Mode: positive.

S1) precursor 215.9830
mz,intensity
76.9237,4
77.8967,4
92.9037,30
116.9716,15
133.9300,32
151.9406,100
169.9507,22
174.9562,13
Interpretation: Reads as inorganic or metal-containing ion. Confidence 0.80. Observed at 417 s.

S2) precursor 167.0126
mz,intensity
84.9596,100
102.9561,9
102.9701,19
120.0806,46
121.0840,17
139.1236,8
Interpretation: Reads as calcium adduct ion (CaC5H7N2O2+). Confidence 0.86. Observed at 417 s.

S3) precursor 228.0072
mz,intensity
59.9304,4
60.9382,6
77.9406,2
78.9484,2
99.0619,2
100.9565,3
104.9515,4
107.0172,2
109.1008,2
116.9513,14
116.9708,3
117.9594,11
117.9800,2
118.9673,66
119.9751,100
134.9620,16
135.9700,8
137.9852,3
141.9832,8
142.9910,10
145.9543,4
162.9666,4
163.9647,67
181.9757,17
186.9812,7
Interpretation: Reads as inorganic or metal-containing ion. Confidence 0.80. Observed at 417 s.

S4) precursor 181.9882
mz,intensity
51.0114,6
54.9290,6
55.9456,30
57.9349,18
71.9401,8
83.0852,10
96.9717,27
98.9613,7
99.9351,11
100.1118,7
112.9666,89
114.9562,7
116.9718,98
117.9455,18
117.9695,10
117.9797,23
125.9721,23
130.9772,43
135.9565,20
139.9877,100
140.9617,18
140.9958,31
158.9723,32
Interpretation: Reads as inorganic or metal-containing ion. Confidence 0.80. Observed at 419 s.

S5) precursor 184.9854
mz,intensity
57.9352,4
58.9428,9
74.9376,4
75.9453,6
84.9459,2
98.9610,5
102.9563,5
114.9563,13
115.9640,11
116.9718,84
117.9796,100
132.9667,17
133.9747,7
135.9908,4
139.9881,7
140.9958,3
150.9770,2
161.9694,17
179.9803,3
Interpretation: Reads as inorganic or metal-containing ion. Confidence 0.80. Observed at 419 s.

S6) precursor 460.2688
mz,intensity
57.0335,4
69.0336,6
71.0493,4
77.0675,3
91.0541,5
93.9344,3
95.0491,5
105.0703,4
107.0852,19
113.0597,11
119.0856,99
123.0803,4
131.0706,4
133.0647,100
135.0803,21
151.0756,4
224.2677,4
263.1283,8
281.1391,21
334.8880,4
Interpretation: Tentative composition C26H38NO6+. Confidence 0.84. Observed at 419 s.
Peaks: 281.1391 C15H21O5+ | 263.1283 C15H19O4+ | 151.0756 C9H11O2+ | 135.0803 C9H11O+ | 133.0647 C9H9O+ | 123.0803 C8H11O+ | 119.0856 C9H11+ | 113.0597 C6H9O2+ | 107.0852 C8H11+ | 105.0703 C8H9+ | 95.0491 C6H7O+ | 91.0541 C7H7+ | 71.0493 C4H7O+ | 69.0336 C4H5O+

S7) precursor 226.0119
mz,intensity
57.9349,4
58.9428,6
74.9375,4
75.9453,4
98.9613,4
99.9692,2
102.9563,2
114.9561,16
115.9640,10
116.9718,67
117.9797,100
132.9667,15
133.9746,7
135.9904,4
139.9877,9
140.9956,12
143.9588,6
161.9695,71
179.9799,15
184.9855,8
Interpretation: Reads as inorganic or metal-containing ion. Confidence 0.80. Observed at 419 s.

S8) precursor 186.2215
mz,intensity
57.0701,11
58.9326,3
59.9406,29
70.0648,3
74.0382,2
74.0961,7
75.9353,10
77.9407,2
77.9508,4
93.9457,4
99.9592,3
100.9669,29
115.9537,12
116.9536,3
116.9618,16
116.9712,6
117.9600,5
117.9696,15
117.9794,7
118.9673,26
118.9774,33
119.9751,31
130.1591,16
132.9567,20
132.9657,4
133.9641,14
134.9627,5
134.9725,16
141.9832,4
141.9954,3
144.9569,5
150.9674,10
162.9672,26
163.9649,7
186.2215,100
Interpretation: The ion is C12H28N+. Much of the strong signal is not assigned to this ion. Observed at 420 s.

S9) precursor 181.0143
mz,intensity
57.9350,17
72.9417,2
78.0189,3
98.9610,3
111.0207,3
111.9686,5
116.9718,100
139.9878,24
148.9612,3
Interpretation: Reads as inorganic or metal-containing ion. Confidence 0.80. Observed at 420 s.

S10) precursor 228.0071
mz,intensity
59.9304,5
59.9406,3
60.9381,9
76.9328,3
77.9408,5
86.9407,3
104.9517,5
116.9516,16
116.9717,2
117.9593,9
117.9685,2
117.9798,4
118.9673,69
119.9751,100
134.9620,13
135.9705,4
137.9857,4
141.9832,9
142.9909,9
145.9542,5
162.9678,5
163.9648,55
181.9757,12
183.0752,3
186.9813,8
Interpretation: Reads as inorganic or metal-containing ion. Confidence 0.80. Observed at 421 s.

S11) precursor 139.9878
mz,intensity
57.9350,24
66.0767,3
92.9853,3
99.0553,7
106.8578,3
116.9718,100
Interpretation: Reads as inorganic or metal-containing ion. This scan alone may not settle the call. Confidence 0.78. Observed at 421 s.

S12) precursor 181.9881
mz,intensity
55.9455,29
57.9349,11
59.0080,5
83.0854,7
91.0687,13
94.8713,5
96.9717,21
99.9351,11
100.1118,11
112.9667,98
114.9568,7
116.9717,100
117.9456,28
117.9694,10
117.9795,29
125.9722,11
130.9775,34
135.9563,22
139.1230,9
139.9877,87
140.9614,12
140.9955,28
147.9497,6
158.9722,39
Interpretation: Reads as inorganic or metal-containing ion. Confidence 0.80. Observed at 422 s.

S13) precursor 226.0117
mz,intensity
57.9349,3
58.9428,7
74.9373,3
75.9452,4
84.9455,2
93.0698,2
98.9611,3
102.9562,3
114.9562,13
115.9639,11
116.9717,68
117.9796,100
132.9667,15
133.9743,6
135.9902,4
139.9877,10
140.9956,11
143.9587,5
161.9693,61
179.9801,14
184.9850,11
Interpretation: Reads as inorganic or metal-containing ion. Confidence 0.80. Observed at 423 s.

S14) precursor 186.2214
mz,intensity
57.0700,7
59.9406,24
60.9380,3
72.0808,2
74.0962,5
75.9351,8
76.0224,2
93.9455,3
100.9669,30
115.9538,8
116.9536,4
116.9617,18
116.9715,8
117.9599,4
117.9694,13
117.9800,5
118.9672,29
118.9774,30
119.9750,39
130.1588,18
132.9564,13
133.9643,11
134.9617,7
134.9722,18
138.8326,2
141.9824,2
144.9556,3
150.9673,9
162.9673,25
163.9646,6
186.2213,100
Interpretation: The ion is C12H28N+. Much of the strong signal is not assigned to this ion. Observed at 423 s.

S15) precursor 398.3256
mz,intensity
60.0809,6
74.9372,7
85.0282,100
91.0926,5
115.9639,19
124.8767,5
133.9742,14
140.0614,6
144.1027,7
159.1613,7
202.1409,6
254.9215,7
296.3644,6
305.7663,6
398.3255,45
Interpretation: The ion is C23H44NO4+. Class: Fatty Acyls. This scan alone may not settle the call. Confidence 0.96. Observed at 423 s.
Peaks: 398.3255 precursor | 144.1027 C7H14NO2+ | 85.0282 C4H5O2+ | 60.0809 C3H10N+

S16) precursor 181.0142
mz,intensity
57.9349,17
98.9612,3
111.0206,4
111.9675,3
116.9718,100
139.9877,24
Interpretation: Reads as inorganic or metal-containing ion. Confidence 0.80. Observed at 424 s.

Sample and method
Species: Mus musculus
Mass spectrometer: Q Exactive
Extract: 70% methanol
Genotype: Baat knockout
Material: feces
Study: BAAT knockout mouse metabolome
